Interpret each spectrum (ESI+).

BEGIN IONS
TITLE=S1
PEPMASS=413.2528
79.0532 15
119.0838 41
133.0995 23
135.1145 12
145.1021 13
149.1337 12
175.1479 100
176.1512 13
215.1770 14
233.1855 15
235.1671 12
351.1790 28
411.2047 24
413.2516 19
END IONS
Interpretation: Ion formula probably C22H37O7+. A better scan would help confirm this. Observed at 4.0 min.
Fragment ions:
79.0532 C6H7+
133.0995 C10H13+
175.1479 C13H19+
235.1671 C15H23O2+
351.1790 C19H27O6+ (C3H10O lost)
413.2516 precursor

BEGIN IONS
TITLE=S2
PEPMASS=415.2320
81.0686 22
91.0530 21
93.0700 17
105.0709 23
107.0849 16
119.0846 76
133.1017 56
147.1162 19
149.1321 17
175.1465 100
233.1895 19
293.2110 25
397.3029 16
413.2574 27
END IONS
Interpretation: Ion C21H35O8+, likely [M+H]+ of C21H34O8; structure open. Observed at 4.0 min.
Fragment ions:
81.0686 C6H9+
91.0530 C7H7+
93.0700 C7H9+
107.0849 C8H11+
119.0846 C9H11+
147.1162 C11H15+
149.1321 C11H17+
175.1465 C13H19+
233.1895 C16H25O+

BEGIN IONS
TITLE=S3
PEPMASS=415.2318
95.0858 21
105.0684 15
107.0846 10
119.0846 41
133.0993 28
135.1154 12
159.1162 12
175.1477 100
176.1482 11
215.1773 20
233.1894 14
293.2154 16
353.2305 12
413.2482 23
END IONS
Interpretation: Ion C21H35O8+, likely [M+H]+ of C21H34O8; structure open. Observed at 4.0 min.
Fragment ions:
95.0858 C7H11+
105.0684 C8H9+
107.0846 C8H11+
119.0846 C9H11+
135.1154 C10H15+
159.1162 C12H15+
175.1477 C13H19+
215.1773 C16H23+
233.1894 C16H25O+
353.2305 C20H33O5+ (CH2O3 lost)
Ranked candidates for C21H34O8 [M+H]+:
CC(=O)OC(C)C=CC1=C(C)CC(OC2OC(CO)C(O)C(O)C2O)CC1(C)C (in silico) (11%)
other (89%)

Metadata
Organism or sample type: Homo sapiens
Mass spectrometer: maXis
Extract: 90% ethanol
Material: feces (swab extract)
Title: AMG 500 09202016
Repository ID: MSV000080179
